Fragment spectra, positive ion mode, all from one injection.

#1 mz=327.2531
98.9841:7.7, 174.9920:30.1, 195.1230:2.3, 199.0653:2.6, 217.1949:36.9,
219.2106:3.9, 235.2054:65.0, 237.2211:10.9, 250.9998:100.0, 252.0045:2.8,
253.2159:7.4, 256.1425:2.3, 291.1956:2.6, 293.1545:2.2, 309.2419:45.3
Tentative composition C19H35O4+. (p = 0.71). RT 20.8 min.
Peaks: 217.1949 = C16H25+ | 235.2054 = C16H27O+ | 237.2211 = C16H29O+ | 253.2159 = C16H29O2+ | 309.2419 = C19H33O3+

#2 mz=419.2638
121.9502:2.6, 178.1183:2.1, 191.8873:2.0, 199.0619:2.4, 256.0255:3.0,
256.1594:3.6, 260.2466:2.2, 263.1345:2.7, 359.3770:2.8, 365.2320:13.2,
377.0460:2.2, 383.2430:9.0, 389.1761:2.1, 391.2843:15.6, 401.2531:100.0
Tentative formulas, best first: C21H39O8+ 0.77. If right, neutral C21H38O8, [M+H]+. Assuming C21H39O8+: peaks explained: 401.2531 C21H37O7+, 383.2430 C21H35O6+, 365.2320 C21H33O5+. Precursor loses H2O to 401.2531, 3 H2O to 365.2320. RT 9.9 min.

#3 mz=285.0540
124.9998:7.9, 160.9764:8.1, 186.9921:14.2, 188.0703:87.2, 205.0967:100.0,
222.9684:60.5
Likely formula C11H12N2O5S ([M+H]+, ion C11H13N2O5S+). (p = 0.71). RT 3.6 min.
Peaks: 188.0703 = C11H10NO2+ | 205.0967 = C11H13N2O2+
Chance of each structure for C11H12N2O5S [M+H]+: 3-(1H-indol-3-yl)-2-(sulfoamino)propanoic acid, O=C(O)C(Cc1c[nH]c2ccccc12)NS(=O)(=O)O 41% | 2-amino-3-(1-sulfoindol-3-yl)propanoic acid, NC(Cc1cn(S(=O)(=O)O)c2ccccc12)C(=O)O 10% | sulfo (2S)-2-amino-3-(1H-indol-3-yl)propanoate, NC(Cc1c[nH]c2ccccc12)C(=O)OS(=O)(=O)O 6% | other 43%

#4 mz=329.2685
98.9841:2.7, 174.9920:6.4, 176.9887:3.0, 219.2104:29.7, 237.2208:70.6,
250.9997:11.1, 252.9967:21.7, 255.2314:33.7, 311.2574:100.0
Likely formula C19H36O4 ([M+H]+, ion C19H37O4+). Class: Glycerolipids. (p = 0.90). RT 22.8 min.
Peaks: 219.2104 = C16H27+ | 237.2208 = C16H29O+ | 255.2314 = C16H31O2+ | 311.2574 = C19H35O3+

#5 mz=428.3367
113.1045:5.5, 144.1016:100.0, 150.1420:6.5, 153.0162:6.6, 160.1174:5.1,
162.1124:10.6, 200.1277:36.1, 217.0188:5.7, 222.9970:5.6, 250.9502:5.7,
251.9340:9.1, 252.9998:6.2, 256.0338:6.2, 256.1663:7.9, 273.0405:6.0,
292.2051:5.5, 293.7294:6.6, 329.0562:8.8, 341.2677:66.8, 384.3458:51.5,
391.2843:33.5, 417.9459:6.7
Precursor loses CO2 to 384.3458. RT 21.5 min.

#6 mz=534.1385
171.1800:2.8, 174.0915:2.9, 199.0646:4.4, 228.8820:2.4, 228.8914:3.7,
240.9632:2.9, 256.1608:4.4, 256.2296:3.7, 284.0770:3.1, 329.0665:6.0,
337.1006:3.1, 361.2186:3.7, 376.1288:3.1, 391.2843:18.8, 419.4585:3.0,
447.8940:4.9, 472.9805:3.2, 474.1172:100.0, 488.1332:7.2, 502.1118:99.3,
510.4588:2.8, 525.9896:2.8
Tentative formulas, best first: C20H28N3O12S+ 0.15. Precursor loses CH4O to 502.1118, C2H4O2 to 474.1172. RT 9.9 min.

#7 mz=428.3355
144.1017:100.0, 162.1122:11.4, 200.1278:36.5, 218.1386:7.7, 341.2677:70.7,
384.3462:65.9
Precursor loses CO2 to 384.3462. RT 22.0 min.

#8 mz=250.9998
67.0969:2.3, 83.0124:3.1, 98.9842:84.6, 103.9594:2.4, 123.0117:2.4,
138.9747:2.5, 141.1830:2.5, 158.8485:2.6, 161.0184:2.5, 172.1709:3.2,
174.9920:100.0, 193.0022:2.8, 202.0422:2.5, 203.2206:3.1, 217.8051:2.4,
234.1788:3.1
Tentative composition C6H14Cl2O4P+. (p = 0.52). RT 1.9 min.
Chance of each structure for C6H13Cl2O4P [M+H]+: Bis-(1-chloro-2-propyl) phosphate, CC(CCl)OP(=O)(O)OC(C)CCl 43% | other 57%

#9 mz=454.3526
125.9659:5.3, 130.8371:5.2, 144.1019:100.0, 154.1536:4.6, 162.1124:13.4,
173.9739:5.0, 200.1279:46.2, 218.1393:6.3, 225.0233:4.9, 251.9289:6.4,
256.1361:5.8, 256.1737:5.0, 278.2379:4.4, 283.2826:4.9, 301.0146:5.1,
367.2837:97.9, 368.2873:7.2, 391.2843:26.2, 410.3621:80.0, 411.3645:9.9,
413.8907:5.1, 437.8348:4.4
Tentative composition C26H48NO5+. (p = 0.61). RT 22.3 min.
Peaks: 144.1019 = C7H14NO2+ | 162.1124 = C7H16NO3+ | 200.1279 = C10H18NO3+ | 218.1393 = C10H20NO4+ | 367.2837 = C22H39O4+ | 391.2843 = C24H39O4+ | 410.3621 = C25H48NO3+

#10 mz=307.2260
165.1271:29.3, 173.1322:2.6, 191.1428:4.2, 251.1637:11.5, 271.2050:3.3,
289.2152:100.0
Likely formula C19H30O3 ([M+H]+, ion C19H31O3+). RT 22.0 min.

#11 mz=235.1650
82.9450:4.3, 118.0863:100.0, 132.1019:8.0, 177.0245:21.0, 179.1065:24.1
Possibly a dimer of the ion at 118.0863. Tentative formulas, best first: C10H23N2O4+ 0.17. RT 1.3 min.

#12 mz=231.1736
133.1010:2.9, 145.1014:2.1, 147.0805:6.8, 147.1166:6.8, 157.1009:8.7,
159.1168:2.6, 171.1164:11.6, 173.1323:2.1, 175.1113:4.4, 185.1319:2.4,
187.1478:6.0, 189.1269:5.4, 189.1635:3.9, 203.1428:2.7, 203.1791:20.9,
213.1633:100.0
Likely formula C16H22O ([M+H]+, ion C16H23O+). (p = 0.72). RT 18.4 min.
Peaks: 147.0805 = C10H11O+ | 147.1166 = C11H15+ | 157.1009 = C12H13+ | 171.1164 = C13H15+ | 175.1113 = C12H15O+ | 187.1478 = C14H19+ | 189.1269 = C13H17O+ | 203.1791 = C15H23+ | 213.1633 = C16H21+
Chance of each structure for C16H22O [M+H]+: CC(=CC=O)C1=CC2=C(CCCC2(C)C)CC1 28% | C=C1C(=O)CC2C=C(C)CCC=C(C)CCC12 6% | Cycloisolongifolene, 8,9-dehydro-9-formyl-, CC1(C)CC(C=O)=CC23C4CC(CC412)C3(C)C 4% | other 62%

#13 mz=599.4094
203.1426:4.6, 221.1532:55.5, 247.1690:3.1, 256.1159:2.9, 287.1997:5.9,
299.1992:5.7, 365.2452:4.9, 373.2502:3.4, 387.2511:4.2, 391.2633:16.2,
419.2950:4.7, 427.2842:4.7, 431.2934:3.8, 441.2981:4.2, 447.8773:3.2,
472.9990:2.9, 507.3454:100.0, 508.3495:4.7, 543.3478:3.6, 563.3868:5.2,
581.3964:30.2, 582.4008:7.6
Tentative composition C40H55O4+. (p = 0.79). RT 24.2 min.
Peaks: 203.1426 = C14H19O+ | 221.1532 = C14H21O2+ | 287.1997 = C19H27O2+ | 391.2633 = C27H35O2+ | 419.2950 = C29H39O2+ | 427.2842 = C27H39O4+ | 507.3454 = C33H47O4+ | 563.3868 = C40H51O2+

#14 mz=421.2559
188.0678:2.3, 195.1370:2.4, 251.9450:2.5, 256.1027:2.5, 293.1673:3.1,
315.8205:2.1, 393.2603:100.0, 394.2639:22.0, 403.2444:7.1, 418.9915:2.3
Tentative formulas, best first: C19H37N2O8+ 0.18. Precursor loses CO to 393.2603. RT 20.1 min.

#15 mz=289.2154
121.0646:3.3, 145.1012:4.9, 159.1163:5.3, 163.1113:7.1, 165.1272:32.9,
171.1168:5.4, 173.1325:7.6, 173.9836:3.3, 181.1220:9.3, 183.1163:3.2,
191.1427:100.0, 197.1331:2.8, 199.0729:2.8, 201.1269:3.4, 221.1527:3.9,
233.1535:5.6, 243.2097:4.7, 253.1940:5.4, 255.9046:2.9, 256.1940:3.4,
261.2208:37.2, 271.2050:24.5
Tentative composition C19H29O2+. (p = 0.80). RT 20.0 min.
Peaks: 145.1012 = C11H13+ | 159.1163 = C12H15+ | 163.1113 = C11H15O+ | 165.1272 = C11H17O+ | 171.1168 = C13H15+ | 173.1325 = C13H17+ | 181.1220 = C11H17O2+ | 191.1427 = C13H19O+ | 233.1535 = C15H21O2+ | 243.2097 = C18H27+ | 261.2208 = C18H29O+ | 271.2050 = C19H27O+

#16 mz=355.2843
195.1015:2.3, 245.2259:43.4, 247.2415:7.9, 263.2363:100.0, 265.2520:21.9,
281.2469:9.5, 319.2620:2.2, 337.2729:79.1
Likely formula C21H38O4 ([M+H]+, ion C21H39O4+). Class: Glycerolipids. (p = 0.92). RT 23.9 min.
Peaks: 245.2259 = C18H29+ | 247.2415 = C18H31+ | 263.2363 = C18H31O+ | 265.2520 = C18H33O+ | 281.2469 = C18H33O2+ | 337.2729 = C21H37O3+

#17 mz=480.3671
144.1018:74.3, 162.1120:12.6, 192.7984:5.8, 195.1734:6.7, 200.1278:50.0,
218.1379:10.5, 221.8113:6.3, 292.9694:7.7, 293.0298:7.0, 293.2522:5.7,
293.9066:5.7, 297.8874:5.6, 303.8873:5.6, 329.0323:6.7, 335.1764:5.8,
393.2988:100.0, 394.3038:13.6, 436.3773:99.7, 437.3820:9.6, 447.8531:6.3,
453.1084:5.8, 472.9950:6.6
Tentative formulas, best first: C28H50NO5+ 0.37. Precursor loses CO2 to 436.3773. RT 23.8 min.

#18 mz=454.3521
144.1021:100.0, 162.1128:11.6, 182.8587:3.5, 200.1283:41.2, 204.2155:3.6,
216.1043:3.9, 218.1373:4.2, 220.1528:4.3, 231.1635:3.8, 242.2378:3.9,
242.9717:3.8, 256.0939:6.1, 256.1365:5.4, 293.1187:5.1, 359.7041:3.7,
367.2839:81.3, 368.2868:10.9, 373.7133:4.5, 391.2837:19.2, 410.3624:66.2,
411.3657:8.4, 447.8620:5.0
Tentative composition C26H48NO5+. (p = 0.61). RT 22.9 min.
Peaks: 144.1021 = C7H14NO2+ | 162.1128 = C7H16NO3+ | 200.1283 = C10H18NO3+ | 367.2839 = C22H39O4+ | 391.2837 = C24H39O4+ | 410.3624 = C25H48NO3+

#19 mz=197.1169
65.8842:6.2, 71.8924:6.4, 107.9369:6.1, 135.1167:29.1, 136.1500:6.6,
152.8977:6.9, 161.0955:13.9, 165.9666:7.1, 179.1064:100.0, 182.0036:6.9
Tentatively Loliolide, CC1(C)CC(O)CC2(C)OC(=O)C=C12 or a related isomer (C11H16O3, [M+H]+). (p = 0.58). RT 15.1 min.
Peaks: 135.1167 = C10H15+ | 161.0955 = C11H13O+ | 179.1064 = C11H15O2+
Chance of each structure for C11H16O3 [M+H]+: Loliolide, CC1(C)CC(O)CC2(C)OC(=O)C=C12 29% | 1-hydroxy-8-methyl-4-oxatricyclo[4.3.1.13,8]undecan-5-one, CC12CC3CC(O)(CC(C1)C(=O)O3)C2 5% | 4-hydroxy-4,8,8-trimethyl-9-oxabicyclo[4.2.1]non-1-en-3-one, CC1(C)CC2CC(C)(O)C(=O)C=C1O2 3% | other 63%

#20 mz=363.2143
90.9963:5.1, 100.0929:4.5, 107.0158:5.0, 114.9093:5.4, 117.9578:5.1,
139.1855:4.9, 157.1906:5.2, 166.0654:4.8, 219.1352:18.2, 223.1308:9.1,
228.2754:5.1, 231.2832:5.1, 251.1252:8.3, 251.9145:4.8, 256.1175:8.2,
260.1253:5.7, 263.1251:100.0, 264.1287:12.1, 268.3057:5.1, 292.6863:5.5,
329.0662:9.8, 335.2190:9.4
Tentative composition C19H32NaO5+. Another ion of the same compound would help confirm this. (p = 0.77). RT 21.1 min.
Peaks: 219.1352 = C12H20NaO2+ | 223.1308 = C11H20NaO3+ | 251.1252 = C12H20NaO4+ | 263.1251 = C13H20NaO4+ | 335.2190 = C18H32NaO4+

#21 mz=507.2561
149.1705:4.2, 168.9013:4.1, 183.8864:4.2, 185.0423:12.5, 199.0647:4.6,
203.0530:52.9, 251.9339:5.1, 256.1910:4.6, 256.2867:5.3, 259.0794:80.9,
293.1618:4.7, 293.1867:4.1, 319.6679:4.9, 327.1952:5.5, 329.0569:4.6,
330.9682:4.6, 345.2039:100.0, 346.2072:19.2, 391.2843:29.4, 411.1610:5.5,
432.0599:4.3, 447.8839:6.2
Likely formula C25H40O9 ([M+Na]+, ion C25H40NaO9+). (p = 0.78). RT 17.9 min.
Peaks: 185.0423 = C6H10NaO5+ | 203.0530 = C6H12NaO6+ | 259.0794 = C9H16NaO7+ | 293.1867 = C19H26NaO+ | 345.2039 = C19H30NaO4+

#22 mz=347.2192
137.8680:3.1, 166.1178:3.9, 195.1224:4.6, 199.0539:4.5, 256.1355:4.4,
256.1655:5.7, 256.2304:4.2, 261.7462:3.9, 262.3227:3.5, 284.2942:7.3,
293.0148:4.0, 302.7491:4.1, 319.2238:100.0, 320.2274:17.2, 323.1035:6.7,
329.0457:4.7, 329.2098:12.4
Tentative composition C19H32NaO4+. Another ion of the same compound would help confirm this. (p = 0.61). RT 22.2 min.
Peaks: 319.2238 = C18H32NaO3+

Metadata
Sample origin: Cladophora sp.
Instrument: LTQ Orbitrap
Extract: ethyl acetate
Material: seaweed tissue extract
Data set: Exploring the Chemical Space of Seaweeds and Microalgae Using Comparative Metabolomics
